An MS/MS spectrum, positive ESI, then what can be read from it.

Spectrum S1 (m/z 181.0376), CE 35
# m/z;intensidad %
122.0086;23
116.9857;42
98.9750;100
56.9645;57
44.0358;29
Reads as inorganic or metal-containing ion. (p = 0.65). Retention 369 s.

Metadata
Organism: Homo sapiens
Acquired on: Thermo Orbitrap Fusion Lumos Tribrid
This injection: time: day 28 after CAR T infusion; clinical group: leukemia, short-term responder to CD19 CAR T therapy; treatment: CD19 CAR T cell therapy; method: HILIC positive; material: bone marrow serum; sample source: Bone marrow serum
Title: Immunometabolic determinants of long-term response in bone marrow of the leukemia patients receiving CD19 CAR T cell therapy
